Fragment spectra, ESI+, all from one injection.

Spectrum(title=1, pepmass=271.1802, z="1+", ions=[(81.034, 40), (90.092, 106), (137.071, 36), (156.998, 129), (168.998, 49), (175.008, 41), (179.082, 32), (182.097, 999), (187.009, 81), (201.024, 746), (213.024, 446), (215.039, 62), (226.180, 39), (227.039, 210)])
Tentatively Doxylamine, CN(C)CCOC(C)(c1ccccc1)c1ccccn1 (C17H22N2O, [M+H]+). Retention time: 626 s.

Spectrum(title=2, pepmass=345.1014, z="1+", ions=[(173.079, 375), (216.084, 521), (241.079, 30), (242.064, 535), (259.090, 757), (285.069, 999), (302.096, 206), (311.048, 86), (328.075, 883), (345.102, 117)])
Candidate ion formulas, none certain: C16H17N4O3S+ 0.76; C10H18N4NaO8+ 0.22. If right, neutral C16H16N4O3S, [M+H]+. Assuming C16H17N4O3S+: fragments: 328.075 C16H14N3O3S+, 302.096 C15H16N3O2S+, 285.069 C15H13N2O2S+, 259.090 C14H15N2OS+, 242.064 C14H12NOS+, 216.084 C13H14NS+. Losses from the precursor: NH3 to 328.075, HNCO to 302.096. Retention time: 613 s.

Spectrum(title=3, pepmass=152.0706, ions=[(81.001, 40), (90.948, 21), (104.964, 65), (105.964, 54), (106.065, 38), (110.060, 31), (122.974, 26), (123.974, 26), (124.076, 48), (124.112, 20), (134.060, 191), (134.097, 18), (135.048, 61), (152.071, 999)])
The ion is C8H10NO2+. Retention time: 615 s.

Spectrum(title=4, pepmass=318.1156, z="1+", ions=[(204.077, 28), (260.111, 92, "C9H19NNaO6+ loss of C2H2O2"), (275.110, 717, "C10H20NaO7+ loss of HNCO"), (318.116, 999, "precursor")])
Ion formula probably C11H21NNaO8+. Retention time: 619 s.

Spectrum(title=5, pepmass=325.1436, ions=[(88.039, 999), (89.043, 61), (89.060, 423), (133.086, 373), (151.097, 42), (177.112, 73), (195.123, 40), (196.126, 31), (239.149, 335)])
Candidate ion formulas, none certain: C12H25N2O6S+ 0.08. Fragments with one fitting formula: 133.086 C6H13O3+, 89.060 C4H9O2+, 88.039 C3H6NO2+. Possible markers: 133.086 (polyethylene glycol unit), 89.060 (polyethylene glycol unit). Retention time: 631 s.

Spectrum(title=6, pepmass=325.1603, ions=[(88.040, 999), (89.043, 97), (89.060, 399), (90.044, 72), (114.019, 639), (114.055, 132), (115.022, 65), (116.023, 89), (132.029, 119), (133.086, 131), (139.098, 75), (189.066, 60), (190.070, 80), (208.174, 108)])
Candidate ion formulas, none certain: C12H25N2O8+ 0.25. Fragments with one fitting formula: 139.098 C6H11N4+, 133.086 C6H13O3+, 114.055 C5H8NO2+, 114.019 C4H4NO3+, 89.060 C4H9O2+, 88.040 C3H6NO2+. Possible markers: 89.060 (polyethylene glycol unit). Retention time: 616 s.

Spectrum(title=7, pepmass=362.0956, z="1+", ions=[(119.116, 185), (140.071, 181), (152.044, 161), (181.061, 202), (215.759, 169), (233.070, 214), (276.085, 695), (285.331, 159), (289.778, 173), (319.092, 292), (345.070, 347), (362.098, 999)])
Losses from the precursor: NH3 to 345.070. Fragments with one fitting formula: 140.071 C7H10NO2+. Retention time: 626 s.

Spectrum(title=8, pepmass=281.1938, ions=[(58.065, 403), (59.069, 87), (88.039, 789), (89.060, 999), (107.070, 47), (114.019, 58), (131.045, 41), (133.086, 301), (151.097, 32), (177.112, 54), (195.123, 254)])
Fragments with one fitting formula: 88.039 C3H6NO2+, 58.065 C3H8N+. Retention time: 629 s.

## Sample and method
Instrument: Q Exactive HF
Preparation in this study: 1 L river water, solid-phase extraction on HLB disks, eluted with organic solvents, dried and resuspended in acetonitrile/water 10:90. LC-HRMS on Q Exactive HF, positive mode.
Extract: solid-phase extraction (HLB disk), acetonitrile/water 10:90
Method: LC-HRMS Q Exactive HF, positive mode
Material: river surface water
Setting: river, Luxembourg monitoring
Study: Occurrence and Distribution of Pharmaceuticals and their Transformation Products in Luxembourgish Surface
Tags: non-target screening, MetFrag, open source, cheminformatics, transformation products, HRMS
